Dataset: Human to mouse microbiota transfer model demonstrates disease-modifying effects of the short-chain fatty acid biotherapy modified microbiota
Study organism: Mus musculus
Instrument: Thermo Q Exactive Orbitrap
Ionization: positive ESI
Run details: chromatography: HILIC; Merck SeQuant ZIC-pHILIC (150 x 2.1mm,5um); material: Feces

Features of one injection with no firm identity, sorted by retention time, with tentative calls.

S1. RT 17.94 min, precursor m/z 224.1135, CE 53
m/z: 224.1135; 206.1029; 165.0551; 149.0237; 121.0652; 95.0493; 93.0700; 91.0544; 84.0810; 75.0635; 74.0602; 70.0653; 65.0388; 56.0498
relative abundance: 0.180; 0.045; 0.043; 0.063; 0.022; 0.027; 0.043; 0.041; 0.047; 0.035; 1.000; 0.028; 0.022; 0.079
ion: precursor; C8H16NO5+ (loss of H2O); -; -; -; -; C7H9+; C7H7+; C5H10N+; -; C3H8NO+; -; -; C3H6N+
Assignment: Ion formula probably C8H18NO6+. This spectrum alone may not be enough to confirm it. (p = 0.64).
Chance of each structure for C8H17NO6 [M+H]+: N-(1,3,4,5,6-pentahydroxyhexan-2-yl)acetamide, CC(=O)NC(CO)C(O)C(O)C(O)CO (0.12) | N-[(2S,3R,4R,5R)-2,3,4,5,6-pentahydroxyhexyl]acetamide, CC(=O)NCC(O)C(O)C(O)C(O)CO (0.06) | CC(=O)NCC(O)OC(CO)C(O)CO (0.03) | something else (0.79)

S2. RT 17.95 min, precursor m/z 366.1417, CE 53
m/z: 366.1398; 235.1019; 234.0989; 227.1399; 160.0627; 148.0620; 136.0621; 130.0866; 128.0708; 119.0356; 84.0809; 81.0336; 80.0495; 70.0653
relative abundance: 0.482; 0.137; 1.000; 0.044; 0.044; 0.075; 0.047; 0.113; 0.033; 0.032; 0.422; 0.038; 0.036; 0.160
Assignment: Mass differences fit C5H8O4 to 234.0989. Ranked ion formulas (unconfirmed): C15H20N5O6+, score 0.58. Top candidate: [M+H]+ of C15H19N5O6. Assuming C15H20N5O6+: fragment formulas: 234.0989 C10H12N5O2+, 160.0627 C7H6N5+, 148.0620 C6H6N5+, 136.0621 C5H6N5+, 130.0866 C6H12NO2+, 84.0809 C5H10N+, 70.0653 C4H8N+. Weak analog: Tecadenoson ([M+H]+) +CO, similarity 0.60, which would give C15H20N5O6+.

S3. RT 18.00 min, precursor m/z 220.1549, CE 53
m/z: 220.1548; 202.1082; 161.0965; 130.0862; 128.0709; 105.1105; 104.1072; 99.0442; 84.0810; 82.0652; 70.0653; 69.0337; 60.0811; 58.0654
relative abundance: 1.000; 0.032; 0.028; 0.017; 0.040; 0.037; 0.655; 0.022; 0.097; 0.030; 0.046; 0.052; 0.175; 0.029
ion: precursor; -; -; -; -; -; C5H14NO+; -; C5H10N+; C5H8N+; C4H8N+; C4H5O+; C3H10N+; C3H8N+
Assignment: Ion C10H22NO4+, likely [M]+ of C10H22NO4; structure open. (p = 0.82)

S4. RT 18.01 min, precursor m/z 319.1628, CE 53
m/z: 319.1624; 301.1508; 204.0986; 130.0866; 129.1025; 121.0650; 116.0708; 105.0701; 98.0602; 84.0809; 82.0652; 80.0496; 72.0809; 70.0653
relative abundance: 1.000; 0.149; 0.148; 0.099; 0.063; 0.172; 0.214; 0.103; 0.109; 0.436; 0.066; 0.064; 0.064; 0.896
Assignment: Ranked ion formulas (unconfirmed): C18H21F2N2O+, score 0.85. Top candidate: [M+H]+ of C18H20F2N2O. Assuming C18H21F2N2O+: main product ions: 301.1508 C18H19F2N2+, 129.1025 C6H13N2O+, 121.0650 C8H9O+, 105.0701 C8H9+, 98.0602 C5H8NO+, 84.0809 C5H10N+, 82.0652 C5H8N+, 80.0496 C5H6N+, 72.0809 C4H10N+, 70.0653 C4H8N+.

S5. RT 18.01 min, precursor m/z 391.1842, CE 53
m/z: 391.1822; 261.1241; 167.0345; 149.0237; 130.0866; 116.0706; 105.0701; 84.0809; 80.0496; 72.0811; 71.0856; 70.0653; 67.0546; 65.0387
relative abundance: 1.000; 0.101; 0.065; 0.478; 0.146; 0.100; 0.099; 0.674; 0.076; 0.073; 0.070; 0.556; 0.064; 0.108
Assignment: Fragments with one fitting formula: 130.0866 C6H12NO2+, 116.0706 C5H10NO2+, 105.0701 C8H9+, 84.0809 C5H10N+, 80.0496 C5H6N+, 72.0811 C4H10N+, 71.0856 C5H11+, 70.0653 C4H8N+, 67.0546 C5H7+, 65.0387 C5H5+. Commonly read as 84.0809 (lysine or pipecolate immonium), 70.0653 (proline immonium), though other structures fit.

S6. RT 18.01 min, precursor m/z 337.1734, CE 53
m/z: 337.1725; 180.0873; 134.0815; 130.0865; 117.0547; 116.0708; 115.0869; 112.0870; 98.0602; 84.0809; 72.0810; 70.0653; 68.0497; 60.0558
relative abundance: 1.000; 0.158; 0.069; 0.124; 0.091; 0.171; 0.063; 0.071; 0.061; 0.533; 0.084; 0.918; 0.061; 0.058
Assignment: Ranked ion formulas (unconfirmed): C12H25N4O7+, score 0.51. Top candidate: [M+H]+ of C12H24N4O7. Assuming C12H25N4O7+: fragments: 180.0873 C6H14NO5+, 134.0815 C5H12NO3+, 130.0865 C6H12NO2+, 117.0547 C5H9O3+, 116.0708 C5H10NO2+, 115.0869 C5H11N2O+, 112.0870 C5H10N3+, 98.0602 C5H8NO+, 84.0809 C5H10N+, 72.0810 C4H10N+, 70.0653 C4H8N+, 68.0497 C4H6N+.

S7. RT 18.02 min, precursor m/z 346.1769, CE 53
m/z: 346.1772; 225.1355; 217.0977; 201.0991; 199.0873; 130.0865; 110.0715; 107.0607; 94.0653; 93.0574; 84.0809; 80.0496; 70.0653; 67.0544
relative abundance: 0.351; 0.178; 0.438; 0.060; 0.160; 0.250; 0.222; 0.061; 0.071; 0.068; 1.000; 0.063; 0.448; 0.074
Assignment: Ranked ion formulas (unconfirmed): C18H24N3O4+, score 0.72. Top candidate: [M+H]+ of C18H23N3O4. Assuming C18H24N3O4+: peaks explained: 217.0977 C12H13N2O2+, 199.0873 C12H11N2O+, 130.0865 C6H12NO2+, 110.0715 C5H8N3+, 107.0607 C6H7N2+, 94.0653 C6H8N+, 84.0809 C5H10N+, 80.0496 C5H6N+, 70.0653 C4H8N+, 67.0544 C5H7+.

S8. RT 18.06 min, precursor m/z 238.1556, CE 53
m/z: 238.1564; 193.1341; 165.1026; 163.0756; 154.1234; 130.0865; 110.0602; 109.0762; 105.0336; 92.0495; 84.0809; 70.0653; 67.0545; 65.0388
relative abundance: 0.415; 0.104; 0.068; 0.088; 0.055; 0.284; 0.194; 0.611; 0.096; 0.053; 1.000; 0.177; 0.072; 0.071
ion: precursor; C11H17N2O+ (loss of CH3NO); C9H13N2O+ (loss of C3H7NO); C10H11O2+ (loss of C2H9N3); C9H16NO+ (loss of C3H4N2O); C6H12NO2+; C6H8NO+; C6H9N2+; C7H5O+; C6H6N+; C5H10N+; C4H8N+; C5H7+; C5H5+
Assignment: Ion C12H20N3O2+, likely [M+H]+ of C12H19N3O2; structure open. Likely class: Carboxylic acids and derivatives. (p = 0.90).
Chance of each structure for C12H19N3O2 [M+H]+: 2-amino-6-(pyridin-2-ylmethylamino)hexanoic acid, NC(CCCCNCc1ccccn1)C(=O)O (0.26) | something else (0.74)

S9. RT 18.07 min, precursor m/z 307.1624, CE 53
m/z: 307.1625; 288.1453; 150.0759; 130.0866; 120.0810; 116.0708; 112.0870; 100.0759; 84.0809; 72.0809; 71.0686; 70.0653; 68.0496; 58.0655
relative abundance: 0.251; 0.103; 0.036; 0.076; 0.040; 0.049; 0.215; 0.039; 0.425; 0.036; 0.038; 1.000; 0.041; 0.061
ion: precursor; -; -; C6H12NO2+; -; C5H10NO2+; C5H10N3+; -; C5H10N+; -; -; C4H8N+; C4H6N+; C3H8N+
Assignment: Ion formula probably C11H23N4O6+. (p = 0.77) The spectrum may be mixed.

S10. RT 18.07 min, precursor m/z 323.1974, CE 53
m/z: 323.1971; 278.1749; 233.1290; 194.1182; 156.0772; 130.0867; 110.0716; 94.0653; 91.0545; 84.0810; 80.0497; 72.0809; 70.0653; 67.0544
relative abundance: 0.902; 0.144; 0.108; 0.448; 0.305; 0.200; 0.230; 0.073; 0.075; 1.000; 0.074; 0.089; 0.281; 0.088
ion: precursor; C16H24NO3+ (loss of CH3NO); C13H17N2O2+ (loss of C4H10O2); C11H16NO2+; -; C6H12NO2+; -; C6H8N+; C7H7+; C5H10N+; C5H6N+; C4H10N+; C4H8N+; C5H7+
Assignment: Ion formula probably C17H27N2O4+. This spectrum alone may not be enough to confirm it. (p = 0.80)

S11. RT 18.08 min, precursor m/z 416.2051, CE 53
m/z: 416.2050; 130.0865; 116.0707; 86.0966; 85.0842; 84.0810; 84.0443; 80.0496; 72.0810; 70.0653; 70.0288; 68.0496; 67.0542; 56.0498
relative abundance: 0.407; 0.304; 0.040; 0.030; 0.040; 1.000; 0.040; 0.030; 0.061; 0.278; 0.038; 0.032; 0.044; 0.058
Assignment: Fragments with one fitting formula: 130.0865 C6H12NO2+, 84.0810 C5H10N+, 72.0810 C4H10N+, 70.0653 C4H8N+, 56.0498 C3H6N+. Commonly read as 84.0810 (lysine or pipecolate immonium), 70.0653 (proline immonium), though other structures fit.

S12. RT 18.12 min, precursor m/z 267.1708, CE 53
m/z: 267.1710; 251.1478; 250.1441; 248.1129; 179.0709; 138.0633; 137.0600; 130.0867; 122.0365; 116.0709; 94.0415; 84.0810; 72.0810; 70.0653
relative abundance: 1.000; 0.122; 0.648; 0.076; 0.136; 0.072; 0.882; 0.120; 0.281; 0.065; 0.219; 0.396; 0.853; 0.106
ion: precursor; -; C14H20NO3+ (loss of NH3); -; C10H11O3+ (loss of C4H12N2); -; C8H9O2+; C6H12NO2+; C7H6O2+•; C5H10NO2+; C6H6O+•; C5H10N+; C4H10N+; C4H8N+
Assignment: Tentatively COc1cc(CCC(=O)NCCCCN)ccc1O or a related isomer (C14H22N2O3, [M+H]+). Likely class: Phenols. (p = 0.52).
Chance of each structure for C14H22N2O3 [M+H]+: COc1cc(CCC(=O)NCCCCN)ccc1O (0.31) | something else (0.69)

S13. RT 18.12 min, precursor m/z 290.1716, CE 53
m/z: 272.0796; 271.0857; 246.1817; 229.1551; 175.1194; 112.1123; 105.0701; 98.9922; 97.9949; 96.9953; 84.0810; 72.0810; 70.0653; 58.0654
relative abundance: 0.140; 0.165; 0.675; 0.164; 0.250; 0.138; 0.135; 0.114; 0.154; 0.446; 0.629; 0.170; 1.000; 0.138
ion: -; -; C11H24N3O3+ (loss of CO2); C11H21N2O3+ (loss of CH3NO2); -; C7H14N+; C8H9+; -; -; -; C5H10N+; C4H10N+; C4H8N+; C3H8N+
Assignment: Ion formula probably C12H24N3O5+. This spectrum alone may not be enough to confirm it. (p = 0.68) The spectrum may be mixed.
Chance of each structure for C12H23N3O5 [M+H]+: Thr-Ala-Val, CC(NC(=O)C(N)C(C)O)C(=O)NC(C(=O)O)C(C)C (0.20) | something else (0.80)

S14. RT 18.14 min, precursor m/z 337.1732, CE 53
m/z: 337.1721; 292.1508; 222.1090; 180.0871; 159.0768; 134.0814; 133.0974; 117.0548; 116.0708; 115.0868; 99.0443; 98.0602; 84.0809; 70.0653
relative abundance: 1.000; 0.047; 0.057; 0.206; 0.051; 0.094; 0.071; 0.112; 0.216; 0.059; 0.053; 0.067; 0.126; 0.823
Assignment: Ranked ion formulas (unconfirmed): C12H25N4O7+, score 0.58. Top candidate: [M+H]+ of C12H24N4O7. Assuming C12H25N4O7+: peaks explained: 292.1508 C11H22N3O6+, 222.1090 C7H16N3O5+, 180.0871 C6H14NO5+, 159.0768 C6H11N2O3+, 134.0814 C5H12NO3+, 133.0974 C5H13N2O2+, 117.0548 C5H9O3+, 116.0708 C5H10NO2+, 115.0868 C5H11N2O+, 99.0443 C5H7O2+, 98.0602 C5H8NO+, 84.0809 C5H10N+, 70.0653 C4H8N+. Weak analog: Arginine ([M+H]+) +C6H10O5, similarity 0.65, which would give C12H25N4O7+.

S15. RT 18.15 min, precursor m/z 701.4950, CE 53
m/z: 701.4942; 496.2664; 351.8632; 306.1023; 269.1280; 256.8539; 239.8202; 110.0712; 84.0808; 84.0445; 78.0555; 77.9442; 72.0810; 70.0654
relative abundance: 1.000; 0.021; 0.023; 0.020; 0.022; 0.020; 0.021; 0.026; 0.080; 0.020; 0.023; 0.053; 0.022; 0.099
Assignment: Fragments with one fitting formula: 110.0712 C5H8N3+, 84.0808 C5H10N+, 84.0445 C4H6NO+, 78.0555 C2H8NO2+, 72.0810 C4H10N+, 70.0654 C4H8N+. Commonly read as 110.0712 (histidine immonium), 84.0808 (lysine or pipecolate immonium), 84.0445 (glutamate or glutamine fragment), though other structures fit.

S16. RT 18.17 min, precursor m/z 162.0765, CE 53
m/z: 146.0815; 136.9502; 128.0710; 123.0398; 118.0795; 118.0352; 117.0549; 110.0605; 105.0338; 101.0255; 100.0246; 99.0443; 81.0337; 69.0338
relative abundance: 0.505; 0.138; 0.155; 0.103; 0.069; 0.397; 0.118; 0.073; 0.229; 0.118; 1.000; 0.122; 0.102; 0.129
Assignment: Ion formula probably C6H12NO4+. Much of the strong signal is not assigned to this ion.

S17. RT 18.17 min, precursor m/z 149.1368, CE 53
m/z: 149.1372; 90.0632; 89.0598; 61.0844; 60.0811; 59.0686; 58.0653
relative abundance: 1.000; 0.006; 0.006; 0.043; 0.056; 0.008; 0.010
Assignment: The ion is C7H18NO2+. Likely class: Organonitrogen compounds. The selected precursor is its M+1 isotope peak. (p = 0.98)

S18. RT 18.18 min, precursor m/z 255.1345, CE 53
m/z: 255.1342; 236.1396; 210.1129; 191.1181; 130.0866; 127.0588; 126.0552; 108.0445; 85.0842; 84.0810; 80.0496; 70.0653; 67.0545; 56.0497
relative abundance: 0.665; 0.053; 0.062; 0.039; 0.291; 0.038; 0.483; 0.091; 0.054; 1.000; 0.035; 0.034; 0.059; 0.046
ion: precursor; -; C11H16NO3+ (loss of CH3NO); -; C6H12NO2+; -; C6H8NO2+; C6H6NO+; -; C5H10N+; -; -; C5H7+; C3H6N+
Assignment: Ion C12H19N2O4+, likely [M+H]+ of C12H18N2O4; structure open. Likely class: Carboxylic acids and derivatives. (p = 0.72).
Chance of each structure: NC(CCCC[n+]1cc(O)cc(CO)c1)C(=O)O as [M]+ (0.12) | Pyridosine, Cc1cc(=O)c(O)cn1CCCCC(N)C(=O)O as [M+H]+ (0.10) | Cc1c(O)c(=O)ccn1CCCCC(N)C(=O)O as [M+H]+ (0.04) | something else (0.74)

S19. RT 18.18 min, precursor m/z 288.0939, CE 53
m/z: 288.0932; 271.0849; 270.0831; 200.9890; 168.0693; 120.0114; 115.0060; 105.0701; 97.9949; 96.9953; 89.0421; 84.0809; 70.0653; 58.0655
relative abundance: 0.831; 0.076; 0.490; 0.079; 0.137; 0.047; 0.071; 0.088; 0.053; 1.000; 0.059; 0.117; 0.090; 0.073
ion: precursor; -; C9H20NO4S2+ (loss of H2O); C4H9O5S2+ (loss of C5H13N); C5H14NO3S+; C3H6NO2S+; -; C8H9+; -; CH5O3S+; C4H9S+; C5H10N+; C4H8N+; C3H8N+
Assignment: Ion formula probably C9H22NO5S2+. (p = 0.53)

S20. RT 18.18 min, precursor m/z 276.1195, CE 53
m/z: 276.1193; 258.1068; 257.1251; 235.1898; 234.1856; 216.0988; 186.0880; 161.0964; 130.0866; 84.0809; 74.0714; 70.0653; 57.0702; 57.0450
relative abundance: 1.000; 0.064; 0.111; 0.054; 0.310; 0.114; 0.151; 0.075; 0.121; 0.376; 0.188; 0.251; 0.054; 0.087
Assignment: Mass differences fit C2H4O2 to 216.0988. Fragments with one fitting formula: 130.0866 C6H12NO2+, 84.0809 C5H10N+, 74.0714 C2H8N3+, 70.0653 C4H8N+, 57.0702 C4H9+, 57.0450 C2H5N2+. Commonly read as 84.0809 (lysine or pipecolate immonium), 70.0653 (proline immonium), though other structures fit.

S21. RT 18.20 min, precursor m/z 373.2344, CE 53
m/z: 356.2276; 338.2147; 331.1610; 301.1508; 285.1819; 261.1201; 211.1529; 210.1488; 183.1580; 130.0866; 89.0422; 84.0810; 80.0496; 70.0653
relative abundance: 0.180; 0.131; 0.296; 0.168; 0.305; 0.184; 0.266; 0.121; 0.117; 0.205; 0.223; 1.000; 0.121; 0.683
ion: -; -; -; -; C14H25N2O4+ (loss of C4H8O2); -; -; C12H20NO2+; -; C6H12NO2+; -; C5H10N+; C5H6N+; C4H8N+
Assignment: Ion C18H33N2O6+, likely [M+H]+ of C18H32N2O6; structure open. A better scan would help confirm this. (p = 0.75).
Chance of each structure for C18H32N2O6 [M+H]+: O=C(O)CCCCC(=O)NCCCCCCNC(=O)CCCCC(=O)O (0.31) | something else (0.69)

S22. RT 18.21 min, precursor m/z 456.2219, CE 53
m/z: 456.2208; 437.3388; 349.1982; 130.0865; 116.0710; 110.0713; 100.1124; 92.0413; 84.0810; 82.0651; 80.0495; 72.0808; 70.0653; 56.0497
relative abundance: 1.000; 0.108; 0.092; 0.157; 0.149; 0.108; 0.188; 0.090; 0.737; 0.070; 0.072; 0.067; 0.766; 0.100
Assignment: Fragments with one fitting formula: 130.0865 C6H12NO2+, 116.0710 C5H10NO2+, 110.0713 C5H8N3+, 100.1124 C6H14N+, 84.0810 C5H10N+, 82.0651 C5H8N+, 80.0495 C5H6N+, 72.0808 C4H10N+, 70.0653 C4H8N+, 56.0497 C3H6N+. Commonly read as 84.0810 (lysine or pipecolate immonium), 70.0653 (proline immonium), though other structures fit.

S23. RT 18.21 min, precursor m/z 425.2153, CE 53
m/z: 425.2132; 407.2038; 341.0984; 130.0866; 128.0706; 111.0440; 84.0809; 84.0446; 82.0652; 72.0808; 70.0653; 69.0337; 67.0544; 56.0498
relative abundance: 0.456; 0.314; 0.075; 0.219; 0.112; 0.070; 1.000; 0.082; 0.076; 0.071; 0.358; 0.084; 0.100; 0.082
ion: precursor; C18H27N6O5+ (loss of H2O); -; C6H12NO2+; C6H10NO2+; C6H7O2+; C5H10N+; C4H6NO+; C5H8N+; C4H10N+; C4H8N+; C4H5O+; C5H7+; C3H6N+
Assignment: Ion formula probably C18H29N6O6+. This spectrum alone may not be enough to confirm it. (p = 0.59).
Chance of each structure for C18H28N6O6 [M+H]+: Ser-Arg-Tyr, NC(N)=NCCCC(NC(=O)C(N)CO)C(=O)NC(Cc1ccc(O)cc1)C(=O)O (0.22) | something else (0.78)

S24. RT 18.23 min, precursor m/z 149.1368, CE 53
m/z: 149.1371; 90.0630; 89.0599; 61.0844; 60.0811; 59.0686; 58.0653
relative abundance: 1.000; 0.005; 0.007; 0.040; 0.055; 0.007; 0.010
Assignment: The ion is C7H18NO2+. Likely class: Organonitrogen compounds. The selected precursor is its M+1 isotope peak. (p = 0.98)

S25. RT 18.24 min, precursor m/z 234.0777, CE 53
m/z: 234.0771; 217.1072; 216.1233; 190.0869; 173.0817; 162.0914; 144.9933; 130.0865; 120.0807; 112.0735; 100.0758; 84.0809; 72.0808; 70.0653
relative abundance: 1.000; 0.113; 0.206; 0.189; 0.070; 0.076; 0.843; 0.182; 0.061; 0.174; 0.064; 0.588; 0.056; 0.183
ion: precursor; -; -; -; -; -; C3H6NaO3S+ (loss of C4H11NO); C6H12NO2+; -; C4H11NNaO+; C5H10NO+; C5H10N+; C4H10N+; C4H8N+
Assignment: Ion formula probably C7H17NNaO4S+. This spectrum alone may not be enough to confirm it. (p = 0.82).
Chance of each structure for C7H17NO4S [M+Na]+: C[N+](C)(CCO)CCCS(=O)(=O)[O-] (0.32) | something else (0.68)

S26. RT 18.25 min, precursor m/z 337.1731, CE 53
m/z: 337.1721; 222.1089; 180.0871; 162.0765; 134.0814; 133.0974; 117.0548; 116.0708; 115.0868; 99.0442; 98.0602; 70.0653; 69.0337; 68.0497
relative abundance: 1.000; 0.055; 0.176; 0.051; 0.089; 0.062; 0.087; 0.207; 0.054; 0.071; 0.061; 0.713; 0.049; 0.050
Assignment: Ranked ion formulas (unconfirmed): C12H25N4O7+, score 0.60. Top candidate: [M+H]+ of C12H24N4O7. Assuming C12H25N4O7+: main product ions: 222.1089 C7H16N3O5+, 180.0871 C6H14NO5+, 162.0765 C6H12NO4+, 134.0814 C5H12NO3+, 133.0974 C5H13N2O2+, 117.0548 C5H9O3+, 116.0708 C5H10NO2+, 115.0868 C5H11N2O+, 99.0442 C5H7O2+, 98.0602 C5H8NO+, 70.0653 C4H8N+, 69.0337 C4H5O+, 68.0497 C4H6N+. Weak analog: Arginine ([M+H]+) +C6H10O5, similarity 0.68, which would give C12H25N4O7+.

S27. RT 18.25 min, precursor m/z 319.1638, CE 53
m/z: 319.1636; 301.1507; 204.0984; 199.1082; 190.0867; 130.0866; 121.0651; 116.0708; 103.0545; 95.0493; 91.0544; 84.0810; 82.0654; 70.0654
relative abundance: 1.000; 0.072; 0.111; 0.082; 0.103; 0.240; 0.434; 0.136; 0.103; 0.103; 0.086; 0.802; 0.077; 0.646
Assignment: Fragments with one fitting formula: 130.0866 C6H12NO2+, 121.0651 C8H9O+, 116.0708 C5H10NO2+, 103.0545 C8H7+, 95.0493 C6H7O+, 91.0544 C7H7+, 84.0810 C5H10N+, 82.0654 C5H8N+, 70.0654 C4H8N+. Commonly read as 84.0810 (lysine or pipecolate immonium), 70.0654 (proline immonium), though other structures fit.

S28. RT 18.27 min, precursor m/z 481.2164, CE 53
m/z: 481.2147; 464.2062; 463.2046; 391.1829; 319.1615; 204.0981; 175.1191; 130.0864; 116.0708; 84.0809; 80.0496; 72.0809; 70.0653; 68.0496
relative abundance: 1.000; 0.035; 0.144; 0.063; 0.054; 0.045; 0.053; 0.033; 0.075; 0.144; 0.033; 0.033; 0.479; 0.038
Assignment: Fragments with one fitting formula: 130.0864 C6H12NO2+, 116.0708 C5H10NO2+, 84.0809 C5H10N+, 80.0496 C5H6N+, 72.0809 C4H10N+, 70.0653 C4H8N+, 68.0496 C4H6N+. Commonly read as 84.0809 (lysine or pipecolate immonium), 70.0653 (proline immonium), though other structures fit.

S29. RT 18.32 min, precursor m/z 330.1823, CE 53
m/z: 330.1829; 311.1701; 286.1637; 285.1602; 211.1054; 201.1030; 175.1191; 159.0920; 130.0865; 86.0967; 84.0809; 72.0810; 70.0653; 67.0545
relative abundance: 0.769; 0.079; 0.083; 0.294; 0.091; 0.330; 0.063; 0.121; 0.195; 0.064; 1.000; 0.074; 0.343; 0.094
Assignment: Mass differences fit CH3NO to 285.1602. Fragments with one fitting formula: 159.0920 C10H11N2+, 130.0865 C6H12NO2+, 86.0967 C5H12N+, 84.0809 C5H10N+, 72.0810 C4H10N+, 70.0653 C4H8N+, 67.0545 C5H7+. Commonly read as 84.0809 (lysine or pipecolate immonium), 70.0653 (proline immonium), though other structures fit. Ranked ion formulas (unconfirmed): C18H24N3O3+, score 0.31.
